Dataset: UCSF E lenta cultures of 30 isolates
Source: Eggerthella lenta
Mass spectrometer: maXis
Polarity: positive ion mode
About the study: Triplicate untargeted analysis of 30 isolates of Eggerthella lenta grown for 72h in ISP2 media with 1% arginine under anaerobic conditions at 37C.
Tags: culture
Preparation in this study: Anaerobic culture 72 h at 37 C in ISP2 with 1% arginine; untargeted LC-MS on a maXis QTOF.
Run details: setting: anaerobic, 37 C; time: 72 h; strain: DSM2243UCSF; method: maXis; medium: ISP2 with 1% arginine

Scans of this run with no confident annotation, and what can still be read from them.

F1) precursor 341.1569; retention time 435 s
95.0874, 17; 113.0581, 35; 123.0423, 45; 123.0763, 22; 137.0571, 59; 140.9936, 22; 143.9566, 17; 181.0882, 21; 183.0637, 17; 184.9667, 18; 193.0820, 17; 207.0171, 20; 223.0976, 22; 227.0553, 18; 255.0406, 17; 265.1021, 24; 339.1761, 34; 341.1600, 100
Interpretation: Unknown.

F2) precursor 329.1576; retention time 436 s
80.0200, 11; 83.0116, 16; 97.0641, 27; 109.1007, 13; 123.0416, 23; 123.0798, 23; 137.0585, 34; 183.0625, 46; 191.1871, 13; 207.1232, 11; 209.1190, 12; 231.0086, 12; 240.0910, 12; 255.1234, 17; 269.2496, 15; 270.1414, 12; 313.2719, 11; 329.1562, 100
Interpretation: By mass alone: 109.1007 C8H13+.

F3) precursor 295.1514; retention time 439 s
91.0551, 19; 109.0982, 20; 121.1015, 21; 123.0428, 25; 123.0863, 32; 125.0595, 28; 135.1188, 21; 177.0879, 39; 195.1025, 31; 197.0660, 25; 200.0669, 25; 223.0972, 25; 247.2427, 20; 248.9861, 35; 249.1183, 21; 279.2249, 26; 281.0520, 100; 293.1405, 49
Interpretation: By mass alone: 121.1015 C9H13+, 91.0551 C7H7+. Commonly read as 91.0551 (benzyl or tropylium), though other structures fit.

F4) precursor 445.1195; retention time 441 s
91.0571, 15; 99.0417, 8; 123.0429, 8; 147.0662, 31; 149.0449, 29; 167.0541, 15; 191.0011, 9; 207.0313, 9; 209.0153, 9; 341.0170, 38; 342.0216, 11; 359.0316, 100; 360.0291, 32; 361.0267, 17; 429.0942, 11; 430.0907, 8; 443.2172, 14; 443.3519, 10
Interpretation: Best ion formula, uncertain: C20H26KN2O5S+. A better scan would help confirm this.

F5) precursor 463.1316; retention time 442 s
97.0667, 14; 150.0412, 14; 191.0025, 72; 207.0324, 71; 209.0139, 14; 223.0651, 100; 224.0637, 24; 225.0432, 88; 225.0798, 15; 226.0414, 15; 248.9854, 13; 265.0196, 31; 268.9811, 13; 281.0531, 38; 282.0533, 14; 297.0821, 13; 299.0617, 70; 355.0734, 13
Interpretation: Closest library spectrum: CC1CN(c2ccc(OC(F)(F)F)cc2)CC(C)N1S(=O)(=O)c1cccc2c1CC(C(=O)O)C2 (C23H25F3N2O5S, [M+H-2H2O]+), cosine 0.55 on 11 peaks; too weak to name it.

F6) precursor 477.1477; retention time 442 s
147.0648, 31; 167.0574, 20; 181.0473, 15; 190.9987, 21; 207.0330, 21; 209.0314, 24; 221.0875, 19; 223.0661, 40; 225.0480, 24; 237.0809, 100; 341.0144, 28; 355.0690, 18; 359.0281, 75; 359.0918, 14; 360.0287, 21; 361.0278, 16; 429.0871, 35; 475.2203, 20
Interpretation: Unassigned.

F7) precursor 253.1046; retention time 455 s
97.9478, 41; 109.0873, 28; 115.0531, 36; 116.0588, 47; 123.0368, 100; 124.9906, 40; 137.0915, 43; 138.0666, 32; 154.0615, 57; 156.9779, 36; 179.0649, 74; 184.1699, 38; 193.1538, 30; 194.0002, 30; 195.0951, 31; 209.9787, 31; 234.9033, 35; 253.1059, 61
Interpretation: Best ion formula, uncertain: C11H18NaO5+. The call may need more than this one scan. Some main peaks are unassigned, so the spectrum may be mixed.

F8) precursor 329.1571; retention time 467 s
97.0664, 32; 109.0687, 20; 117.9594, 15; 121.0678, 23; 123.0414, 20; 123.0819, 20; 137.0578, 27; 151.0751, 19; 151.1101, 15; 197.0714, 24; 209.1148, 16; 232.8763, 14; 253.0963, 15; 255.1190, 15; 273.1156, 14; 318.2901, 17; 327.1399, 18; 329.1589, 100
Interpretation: Best ion formula, uncertain: C14H26NaO7+. This ion alone may not settle the call. Some main peaks are unassigned, so the spectrum may be mixed.

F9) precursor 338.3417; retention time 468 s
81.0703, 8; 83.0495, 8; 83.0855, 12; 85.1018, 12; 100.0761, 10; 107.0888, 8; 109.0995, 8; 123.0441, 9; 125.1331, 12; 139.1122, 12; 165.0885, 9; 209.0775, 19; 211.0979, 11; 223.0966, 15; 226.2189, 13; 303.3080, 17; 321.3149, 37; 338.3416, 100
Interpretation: Probably FA 22:1 amide, C22H43NO, as [M+H]+.

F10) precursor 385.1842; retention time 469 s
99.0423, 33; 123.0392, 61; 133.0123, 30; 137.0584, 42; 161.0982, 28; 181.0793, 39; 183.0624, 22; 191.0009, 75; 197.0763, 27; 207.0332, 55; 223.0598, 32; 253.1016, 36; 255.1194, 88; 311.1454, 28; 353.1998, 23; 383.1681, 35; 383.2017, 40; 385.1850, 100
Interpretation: Likely siloxane background ion. A better scan would help confirm this. (p = 0.93)

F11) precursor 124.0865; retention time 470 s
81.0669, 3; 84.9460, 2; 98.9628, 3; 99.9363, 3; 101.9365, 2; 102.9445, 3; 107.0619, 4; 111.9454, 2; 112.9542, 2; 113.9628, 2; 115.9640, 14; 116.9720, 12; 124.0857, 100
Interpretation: Likely inorganic or metal-containing ion. (p = 0.80)

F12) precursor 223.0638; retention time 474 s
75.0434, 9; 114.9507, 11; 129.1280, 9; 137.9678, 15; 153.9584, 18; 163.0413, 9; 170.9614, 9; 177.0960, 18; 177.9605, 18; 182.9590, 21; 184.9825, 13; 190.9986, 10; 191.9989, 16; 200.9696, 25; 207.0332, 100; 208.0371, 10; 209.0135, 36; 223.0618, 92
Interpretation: By mass alone: 75.0434 C3H7O2+.

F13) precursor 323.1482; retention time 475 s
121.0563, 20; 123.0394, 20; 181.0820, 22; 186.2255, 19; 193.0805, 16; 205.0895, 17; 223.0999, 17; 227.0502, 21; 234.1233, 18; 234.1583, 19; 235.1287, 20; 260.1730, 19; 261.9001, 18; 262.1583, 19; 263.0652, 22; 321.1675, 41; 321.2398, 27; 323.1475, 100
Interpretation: Best ion formula, uncertain: C15H24NaO6+. The call may need more than this one scan. Some main peaks are unassigned, so the spectrum may be mixed.

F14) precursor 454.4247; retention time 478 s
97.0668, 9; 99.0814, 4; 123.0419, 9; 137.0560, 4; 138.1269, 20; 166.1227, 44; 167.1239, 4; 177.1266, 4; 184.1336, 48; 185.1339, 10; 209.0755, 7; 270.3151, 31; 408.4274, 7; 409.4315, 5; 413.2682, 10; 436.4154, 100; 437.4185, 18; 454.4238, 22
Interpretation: Tentatively 10-(octadecylamino)-10-oxodecanoic acid, CCCCCCCCCCCCCCCCCCNC(=O)CCCCCCCCC(=O)O or a related isomer (C28H55NO3, [M+H]+). (p = 0.63).
Peak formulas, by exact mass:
  99.0814 = C6H11O+
  166.1227 = C10H16NO+
  184.1336 = C10H18NO2+
  185.1339 = C14H17+
  270.3151 = C18H40N+
  436.4154 = C28H54NO2+ (H2O lost)
  454.4238 = C28H56NO3+ (precursor)
Possible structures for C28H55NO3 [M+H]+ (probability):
  10-(octadecylamino)-10-oxodecanoic acid, CCCCCCCCCCCCCCCCCCNC(=O)CCCCCCCCC(=O)O, p=0.63
  none of these, p=0.37

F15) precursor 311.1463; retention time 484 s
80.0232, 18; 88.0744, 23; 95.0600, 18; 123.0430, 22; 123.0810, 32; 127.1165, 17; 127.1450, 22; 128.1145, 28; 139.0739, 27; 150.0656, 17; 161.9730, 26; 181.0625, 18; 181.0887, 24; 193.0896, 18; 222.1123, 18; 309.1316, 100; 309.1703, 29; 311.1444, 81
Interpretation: By mass alone: 123.0810 C8H11O+, 95.0600 C5H7N2+.

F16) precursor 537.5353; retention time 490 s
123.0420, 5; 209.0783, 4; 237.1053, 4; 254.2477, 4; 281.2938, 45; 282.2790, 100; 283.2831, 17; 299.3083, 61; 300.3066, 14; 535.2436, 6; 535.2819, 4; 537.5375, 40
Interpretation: The ion is C34H69N2O2+. A better scan would help confirm this.

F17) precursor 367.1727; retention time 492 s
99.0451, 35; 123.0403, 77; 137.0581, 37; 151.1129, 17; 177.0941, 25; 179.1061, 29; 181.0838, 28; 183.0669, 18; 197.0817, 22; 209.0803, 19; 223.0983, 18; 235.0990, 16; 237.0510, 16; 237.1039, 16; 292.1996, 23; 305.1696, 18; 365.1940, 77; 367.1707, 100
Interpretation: Best ion formula, uncertain: C17H28NaO7+. The call may need more than this one scan.

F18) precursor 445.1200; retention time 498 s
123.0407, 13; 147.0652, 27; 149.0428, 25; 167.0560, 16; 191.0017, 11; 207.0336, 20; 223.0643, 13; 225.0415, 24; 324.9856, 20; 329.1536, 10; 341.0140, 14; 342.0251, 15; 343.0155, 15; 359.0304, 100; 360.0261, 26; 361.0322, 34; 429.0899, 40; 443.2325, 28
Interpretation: Best ion formula, uncertain: C23H20F3N2O2S+. This ion alone may not settle the call.

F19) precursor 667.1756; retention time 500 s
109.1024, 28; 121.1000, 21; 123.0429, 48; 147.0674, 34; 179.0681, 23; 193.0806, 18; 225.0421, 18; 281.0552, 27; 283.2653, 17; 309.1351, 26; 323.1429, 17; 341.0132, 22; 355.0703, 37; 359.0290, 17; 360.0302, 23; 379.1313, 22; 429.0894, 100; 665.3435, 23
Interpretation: Likely siloxane background ion. A better scan would help confirm this. (p = 0.93)

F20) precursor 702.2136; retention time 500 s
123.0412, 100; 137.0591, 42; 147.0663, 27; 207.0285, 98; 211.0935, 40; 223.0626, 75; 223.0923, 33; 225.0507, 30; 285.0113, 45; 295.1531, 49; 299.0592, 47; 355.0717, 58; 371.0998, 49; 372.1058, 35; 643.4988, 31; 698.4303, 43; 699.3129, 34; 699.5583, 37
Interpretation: Likely siloxane background ion. A better scan would help confirm this. (p = 0.93)

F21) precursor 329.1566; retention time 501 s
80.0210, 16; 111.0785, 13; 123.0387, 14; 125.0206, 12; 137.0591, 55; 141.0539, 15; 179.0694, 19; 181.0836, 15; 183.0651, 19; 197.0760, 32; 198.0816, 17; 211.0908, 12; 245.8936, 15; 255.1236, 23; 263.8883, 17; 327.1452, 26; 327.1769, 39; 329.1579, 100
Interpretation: Best ion formula, uncertain: C14H26NaO7+. This ion alone may not settle the call.

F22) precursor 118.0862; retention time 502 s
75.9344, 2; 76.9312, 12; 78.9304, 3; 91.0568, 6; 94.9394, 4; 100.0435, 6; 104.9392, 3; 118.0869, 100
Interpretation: Best ion formula, uncertain: C5H12NO2+.

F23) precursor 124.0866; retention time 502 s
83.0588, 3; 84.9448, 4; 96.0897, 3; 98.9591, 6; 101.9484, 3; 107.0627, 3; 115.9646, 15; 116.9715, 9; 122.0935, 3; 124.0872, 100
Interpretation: The ion is C6H10N3+. A better scan would help confirm this.

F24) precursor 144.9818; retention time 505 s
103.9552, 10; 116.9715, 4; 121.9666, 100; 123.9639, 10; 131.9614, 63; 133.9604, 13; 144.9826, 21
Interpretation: Likely inorganic or metal-containing ion. (p = 0.80)

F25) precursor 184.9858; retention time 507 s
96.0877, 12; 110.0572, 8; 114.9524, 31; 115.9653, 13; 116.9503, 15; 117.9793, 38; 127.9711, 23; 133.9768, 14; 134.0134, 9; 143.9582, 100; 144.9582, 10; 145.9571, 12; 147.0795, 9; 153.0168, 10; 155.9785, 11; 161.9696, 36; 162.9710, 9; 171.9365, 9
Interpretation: Likely inorganic or metal-containing ion. (p = 0.65)
